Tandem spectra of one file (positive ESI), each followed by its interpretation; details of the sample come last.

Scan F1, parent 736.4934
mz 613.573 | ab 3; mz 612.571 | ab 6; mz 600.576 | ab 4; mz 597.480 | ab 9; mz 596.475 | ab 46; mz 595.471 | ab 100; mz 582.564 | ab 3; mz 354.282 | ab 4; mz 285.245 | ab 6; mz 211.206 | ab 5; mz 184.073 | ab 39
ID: The ion is C41H71NO8P+. Eluted at 602 s.

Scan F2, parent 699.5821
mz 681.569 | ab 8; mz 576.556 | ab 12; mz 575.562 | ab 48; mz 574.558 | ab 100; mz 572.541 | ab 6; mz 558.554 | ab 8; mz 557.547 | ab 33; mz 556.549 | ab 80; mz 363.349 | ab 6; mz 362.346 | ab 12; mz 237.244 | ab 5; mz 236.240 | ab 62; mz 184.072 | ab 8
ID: Peaks explained: 681.569 C40H78N2O4P+, 574.558 C38H72NO2+, 572.541 C38H70NO2+, 556.549 C38H70NO+. A weak lead: PE-Cer 38:1;O2, C40H81N2O6P, [M+H-H2O]+. Estimated probability 0.51. Eluted at 478 s.

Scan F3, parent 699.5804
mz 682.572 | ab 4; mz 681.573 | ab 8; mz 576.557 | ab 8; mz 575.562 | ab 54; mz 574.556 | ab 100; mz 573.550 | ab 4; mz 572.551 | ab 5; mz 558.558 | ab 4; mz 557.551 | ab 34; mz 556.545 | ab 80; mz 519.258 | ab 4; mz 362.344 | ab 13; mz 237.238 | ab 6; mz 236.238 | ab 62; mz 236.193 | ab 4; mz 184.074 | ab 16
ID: A weak lead: PE-Cer 38:1;O2, C40H81N2O6P, [M+H-H2O]+. Estimated probability 0.51. Eluted at 500 s.

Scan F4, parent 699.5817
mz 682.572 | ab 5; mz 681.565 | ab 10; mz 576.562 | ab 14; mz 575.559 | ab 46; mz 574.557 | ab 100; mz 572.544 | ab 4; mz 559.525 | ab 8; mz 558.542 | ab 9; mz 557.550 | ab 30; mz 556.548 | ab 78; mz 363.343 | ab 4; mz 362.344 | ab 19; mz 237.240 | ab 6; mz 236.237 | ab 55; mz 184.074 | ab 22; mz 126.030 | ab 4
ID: A weak lead: PE-Cer 38:1;O2, C40H81N2O6P, [M+H-H2O]+. Estimated probability 0.51. Eluted at 563 s.

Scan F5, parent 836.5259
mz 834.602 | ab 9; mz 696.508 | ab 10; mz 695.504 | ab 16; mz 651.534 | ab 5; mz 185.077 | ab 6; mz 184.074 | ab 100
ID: Tentative composition C49H75NO8P+. Class: Glycerophospholipids. Estimated probability 0.59. Eluted at 604 s.

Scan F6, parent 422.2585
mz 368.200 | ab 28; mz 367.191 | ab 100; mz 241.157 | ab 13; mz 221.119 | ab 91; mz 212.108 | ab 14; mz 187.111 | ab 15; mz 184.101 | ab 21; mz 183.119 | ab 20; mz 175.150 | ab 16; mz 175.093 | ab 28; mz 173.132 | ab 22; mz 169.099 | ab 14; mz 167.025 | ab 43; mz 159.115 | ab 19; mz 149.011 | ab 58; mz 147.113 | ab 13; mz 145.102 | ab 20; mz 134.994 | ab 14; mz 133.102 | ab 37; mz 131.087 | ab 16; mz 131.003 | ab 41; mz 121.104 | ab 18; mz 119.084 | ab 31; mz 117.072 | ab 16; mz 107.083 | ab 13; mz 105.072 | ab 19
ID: By mass alone: 173.132 C13H17+, 145.102 C11H13+, 133.102 C10H13+. Formula: undetermined. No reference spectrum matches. Eluted at 484 s.

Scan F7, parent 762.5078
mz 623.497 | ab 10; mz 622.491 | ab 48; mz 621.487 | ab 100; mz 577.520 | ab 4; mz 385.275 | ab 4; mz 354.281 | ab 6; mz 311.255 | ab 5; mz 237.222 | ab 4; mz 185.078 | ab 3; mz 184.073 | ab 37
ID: Losses from the precursor: C2H8NO4P to 621.487. The ion is C43H73NO8P+. Eluted at 607 s.

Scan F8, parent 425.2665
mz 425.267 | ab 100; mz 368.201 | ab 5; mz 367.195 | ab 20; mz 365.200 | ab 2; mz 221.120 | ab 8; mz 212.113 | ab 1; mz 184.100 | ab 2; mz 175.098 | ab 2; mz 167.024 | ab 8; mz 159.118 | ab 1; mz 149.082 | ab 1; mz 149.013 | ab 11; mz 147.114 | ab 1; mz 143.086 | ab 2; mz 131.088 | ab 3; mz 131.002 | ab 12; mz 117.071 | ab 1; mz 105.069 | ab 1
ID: By mass alone: 159.118 C12H15+, 143.086 C11H11+, 117.071 C9H9+. Formula: undetermined. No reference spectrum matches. Eluted at 482 s.

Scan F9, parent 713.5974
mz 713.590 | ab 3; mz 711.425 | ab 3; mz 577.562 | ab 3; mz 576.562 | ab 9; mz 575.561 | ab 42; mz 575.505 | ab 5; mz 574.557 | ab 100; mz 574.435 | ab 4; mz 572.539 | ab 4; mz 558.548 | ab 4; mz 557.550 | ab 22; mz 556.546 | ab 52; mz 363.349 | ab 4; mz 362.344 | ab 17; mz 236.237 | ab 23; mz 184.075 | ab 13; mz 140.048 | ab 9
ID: Tentative composition C42H81O8+. Another ion of the same compound would help confirm this. Eluted at 523 s.

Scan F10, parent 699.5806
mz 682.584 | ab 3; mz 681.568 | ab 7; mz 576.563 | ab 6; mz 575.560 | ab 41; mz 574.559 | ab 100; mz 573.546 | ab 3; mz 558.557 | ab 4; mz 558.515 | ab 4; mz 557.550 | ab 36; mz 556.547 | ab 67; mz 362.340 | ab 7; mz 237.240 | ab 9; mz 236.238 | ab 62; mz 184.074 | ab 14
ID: Main product ions: 574.559 C38H72NO2+, 556.547 C38H70NO+, 236.238 C16H30N+. A weak lead: PE-Cer 38:1;O2, C40H81N2O6P, [M+H-H2O]+. Estimated probability 0.51. Eluted at 530 s.

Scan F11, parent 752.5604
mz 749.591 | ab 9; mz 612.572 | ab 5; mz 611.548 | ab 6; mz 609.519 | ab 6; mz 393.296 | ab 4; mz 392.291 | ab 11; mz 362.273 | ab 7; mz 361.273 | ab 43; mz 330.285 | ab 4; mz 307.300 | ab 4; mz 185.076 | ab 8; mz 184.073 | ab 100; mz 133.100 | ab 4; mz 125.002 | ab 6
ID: The ion is C43H79NO7P+. Class: Glycerophospholipids. A better scan would help confirm this. Estimated probability 0.98. Eluted at 542 s.

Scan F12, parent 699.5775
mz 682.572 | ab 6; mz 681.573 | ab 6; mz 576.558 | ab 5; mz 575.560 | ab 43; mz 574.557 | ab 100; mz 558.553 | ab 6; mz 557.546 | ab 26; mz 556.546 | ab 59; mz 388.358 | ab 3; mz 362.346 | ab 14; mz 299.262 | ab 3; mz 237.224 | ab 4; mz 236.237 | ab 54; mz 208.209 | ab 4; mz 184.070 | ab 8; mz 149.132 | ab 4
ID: Fragment formulas: 574.557 C38H72NO2+, 556.546 C38H70NO+. Tentative composition C40H80N2O5P+. Estimated probability 0.51. Eluted at 486 s.

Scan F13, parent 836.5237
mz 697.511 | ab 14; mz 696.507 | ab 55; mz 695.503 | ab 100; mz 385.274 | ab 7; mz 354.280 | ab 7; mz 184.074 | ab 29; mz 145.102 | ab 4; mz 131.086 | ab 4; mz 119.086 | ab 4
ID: Losses from the precursor: C2H8NO4P to 695.503. The ion is C49H75NO8P+. Eluted at 597 s.

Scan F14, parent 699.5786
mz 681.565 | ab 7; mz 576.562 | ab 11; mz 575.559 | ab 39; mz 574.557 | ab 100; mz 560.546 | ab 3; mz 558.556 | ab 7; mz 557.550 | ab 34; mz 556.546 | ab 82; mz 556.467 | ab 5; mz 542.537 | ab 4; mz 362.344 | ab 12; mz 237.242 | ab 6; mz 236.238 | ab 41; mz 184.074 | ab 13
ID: Tentative composition C40H80N2O5P+. Estimated probability 0.51. Eluted at 498 s.

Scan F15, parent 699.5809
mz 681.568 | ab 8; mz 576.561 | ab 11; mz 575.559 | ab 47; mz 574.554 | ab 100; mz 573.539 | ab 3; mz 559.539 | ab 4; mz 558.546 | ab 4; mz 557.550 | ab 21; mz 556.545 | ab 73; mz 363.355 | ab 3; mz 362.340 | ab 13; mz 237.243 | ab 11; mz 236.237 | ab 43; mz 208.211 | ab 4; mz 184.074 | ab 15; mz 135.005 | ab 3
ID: Tentative composition C40H80N2O5P+. Eluted at 561 s.

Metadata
Source given for the study: food metagenome
Instrument: maXis
Study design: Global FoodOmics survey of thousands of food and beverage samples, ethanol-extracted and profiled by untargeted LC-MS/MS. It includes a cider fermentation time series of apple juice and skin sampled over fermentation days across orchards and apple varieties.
Extract: ethanol-water
Method: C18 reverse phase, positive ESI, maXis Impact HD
Material: food
Data set: GFOP - Food - Plate1-26;28
Tags: Food, Global FoodOmics, GFOP, Beverage
